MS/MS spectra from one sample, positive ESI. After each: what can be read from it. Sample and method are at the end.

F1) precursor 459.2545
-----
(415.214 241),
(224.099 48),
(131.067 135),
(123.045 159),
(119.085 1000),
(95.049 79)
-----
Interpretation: Fragments with one fitting formula: 123.045 C7H7O2+, 119.085 C9H11+. Retention 163 s.

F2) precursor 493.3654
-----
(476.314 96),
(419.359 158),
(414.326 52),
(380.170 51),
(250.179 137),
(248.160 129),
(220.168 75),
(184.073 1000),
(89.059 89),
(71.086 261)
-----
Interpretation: Precursor loses C2H2O3 to 419.359. Fragments with one fitting formula: 89.059 C4H9O2+, 71.086 C5H11+. Retention 193 s.

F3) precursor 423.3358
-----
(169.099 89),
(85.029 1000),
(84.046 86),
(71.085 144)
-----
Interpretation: Candidate ion formulas, none certain: C22H47O7+, score 0.23. Fragments with one fitting formula: 85.029 C4H5O2+, 71.085 C5H11+. Retention 197 s.

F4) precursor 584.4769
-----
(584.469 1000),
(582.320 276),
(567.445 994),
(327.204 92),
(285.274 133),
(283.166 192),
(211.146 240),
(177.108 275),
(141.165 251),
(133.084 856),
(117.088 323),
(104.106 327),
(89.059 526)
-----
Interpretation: Best ion formula, uncertain: C30H66NO9+. This spectrum alone may not be enough to confirm it. Retention 200 s.

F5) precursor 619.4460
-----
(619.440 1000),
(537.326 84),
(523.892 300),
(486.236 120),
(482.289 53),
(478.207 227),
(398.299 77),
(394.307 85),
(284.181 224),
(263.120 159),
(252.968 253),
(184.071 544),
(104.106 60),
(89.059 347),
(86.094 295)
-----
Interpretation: Fragments with one fitting formula: 104.106 C5H14NO+, 89.059 C4H9O2+. Possible markers: 89.059 (polyethylene glycol unit). Retention 211 s.

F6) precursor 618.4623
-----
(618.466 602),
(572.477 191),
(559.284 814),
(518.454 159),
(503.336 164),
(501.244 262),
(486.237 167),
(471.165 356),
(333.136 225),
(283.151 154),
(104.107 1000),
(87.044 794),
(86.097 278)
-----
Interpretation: Fragments with one fitting formula: 104.107 C5H14NO+, 87.044 C4H7O2+, 86.097 C5H12N+. Possible markers: 104.107 (choline), 86.097 (leucine or isoleucine immonium). Retention 213 s.

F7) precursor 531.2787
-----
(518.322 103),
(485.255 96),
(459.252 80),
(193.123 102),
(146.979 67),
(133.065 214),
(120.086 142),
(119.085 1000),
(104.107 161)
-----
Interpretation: Fragments with one fitting formula: 119.085 C9H11+, 104.107 C5H14NO+. Possible markers: 104.107 (choline). Retention 215 s.

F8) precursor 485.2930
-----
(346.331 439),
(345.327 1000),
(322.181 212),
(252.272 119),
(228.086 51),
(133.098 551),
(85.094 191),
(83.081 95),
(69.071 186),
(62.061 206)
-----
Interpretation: Fragments with one fitting formula: 69.071 C5H9+, 62.061 C2H8NO+. Retention 221 s.

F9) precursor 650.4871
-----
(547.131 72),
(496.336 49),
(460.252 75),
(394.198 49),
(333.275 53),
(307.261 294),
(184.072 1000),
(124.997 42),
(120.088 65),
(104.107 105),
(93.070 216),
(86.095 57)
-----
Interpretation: Fragments with one fitting formula: 104.107 C5H14NO+, 93.070 C7H9+, 86.095 C5H12N+. Retention 230 s.

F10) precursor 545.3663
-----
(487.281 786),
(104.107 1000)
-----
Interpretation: Candidate ion formulas, none certain: C28H53N2O6S+, score 0.19. Fragments with one fitting formula: 104.107 C5H14NO+. Possible markers: 104.107 (choline). Retention 250 s.

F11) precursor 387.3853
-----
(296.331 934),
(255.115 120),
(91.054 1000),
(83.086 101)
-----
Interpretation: Fragments with one fitting formula: 91.054 C7H7+, 83.086 C6H11+. Possible markers: 91.054 (benzyl or tropylium). Retention 273 s.

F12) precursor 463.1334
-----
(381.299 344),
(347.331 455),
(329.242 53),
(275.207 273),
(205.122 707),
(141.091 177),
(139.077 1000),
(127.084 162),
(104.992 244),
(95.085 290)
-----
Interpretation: Fragments with one fitting formula: 141.091 C8H13O2+, 95.085 C7H11+. Retention 298 s.

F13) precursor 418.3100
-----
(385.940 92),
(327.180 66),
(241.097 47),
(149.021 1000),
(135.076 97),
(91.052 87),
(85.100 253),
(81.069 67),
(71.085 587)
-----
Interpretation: Candidate ion formulas, none certain: C24H40N3O3+, score 0.46. Fragments with one fitting formula: 85.100 C6H13+, 81.069 C6H9+, 71.085 C5H11+. Retention 321 s.

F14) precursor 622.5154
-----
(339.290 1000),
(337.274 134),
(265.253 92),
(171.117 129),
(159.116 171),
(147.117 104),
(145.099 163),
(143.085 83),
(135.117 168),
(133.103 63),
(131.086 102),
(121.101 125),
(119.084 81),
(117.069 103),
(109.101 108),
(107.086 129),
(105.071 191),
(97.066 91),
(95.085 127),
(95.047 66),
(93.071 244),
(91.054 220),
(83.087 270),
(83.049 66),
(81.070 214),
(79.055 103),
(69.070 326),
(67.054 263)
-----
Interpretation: Fragments with one fitting formula: 171.117 C13H15+, 159.116 C12H15+, 147.117 C11H15+, 143.085 C11H11+, 135.117 C10H15+, 131.086 C10H11+, 121.101 C9H13+, 117.069 C9H9+, 109.101 C8H13+, 107.086 C8H11+, 105.071 C8H9+, 91.054 C7H7+, 81.070 C6H9+, 79.055 C6H7+, 69.070 C5H9+, 67.054 C5H7+. Possible markers: 91.054 (benzyl or tropylium). Retention 324 s.

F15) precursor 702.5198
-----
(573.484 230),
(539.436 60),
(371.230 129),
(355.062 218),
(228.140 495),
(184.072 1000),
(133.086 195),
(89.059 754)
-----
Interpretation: Fragments with one fitting formula: 133.086 C6H13O3+, 89.059 C4H9O2+. Possible markers: 133.086 (polyethylene glycol unit), 89.059 (polyethylene glycol unit). Retention 337 s.

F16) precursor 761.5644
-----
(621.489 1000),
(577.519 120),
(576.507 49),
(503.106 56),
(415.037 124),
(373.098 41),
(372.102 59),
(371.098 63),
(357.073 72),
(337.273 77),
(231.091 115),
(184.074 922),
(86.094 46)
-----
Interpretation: Best ion formula, uncertain: C44H78N2O6P+. Retention 353 s.

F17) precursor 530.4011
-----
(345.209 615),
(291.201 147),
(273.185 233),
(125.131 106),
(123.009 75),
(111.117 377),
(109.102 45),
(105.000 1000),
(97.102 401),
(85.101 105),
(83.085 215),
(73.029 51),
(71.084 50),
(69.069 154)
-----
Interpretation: Fragments with one fitting formula: 111.117 C8H15+, 97.102 C7H13+, 85.101 C6H13+, 83.085 C6H11+, 73.029 C3H5O2+, 69.069 C5H9+. Retention 356 s.

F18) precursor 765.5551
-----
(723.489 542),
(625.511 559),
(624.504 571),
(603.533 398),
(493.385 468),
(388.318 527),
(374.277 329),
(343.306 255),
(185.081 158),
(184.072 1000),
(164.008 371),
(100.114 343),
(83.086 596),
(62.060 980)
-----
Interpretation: Fragments with one fitting formula: 83.086 C6H11+, 62.060 C2H8NO+. Retention 400 s.

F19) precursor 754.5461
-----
(754.539 1000) "C42H77NO8P+ (precursor)",
(711.494 163) "C40H72O8P+ (loss of C2H5N)",
(696.524 101),
(614.554 78),
(613.554 267) "C41H73O3+",
(591.537 202),
(576.563 99),
(575.550 60),
(571.461 151),
(429.232 87),
(394.294 118) "C23H40NO4+",
(389.305 78) "C25H41O3+",
(270.225 197),
(185.079 66) "C9H13O4+",
(184.071 90),
(164.003 199),
(113.067 100)
-----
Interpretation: A weak lead: PC 34:4, C42H77NO8P, [M]+. Retention 402 s.

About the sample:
Mass spectrometer: 6560 Q-TOF LC/MS
Study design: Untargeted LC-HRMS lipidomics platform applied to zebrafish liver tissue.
Preparation in this study: Lipid extraction of zebrafish liver; LC-MS/MS on an Agilent 6560 ion mobility Q-TOF, MS2 acquisition of pooled QC samples.
Run type: pooled QC
Title: Lipidomics of zebrafish liver tissues
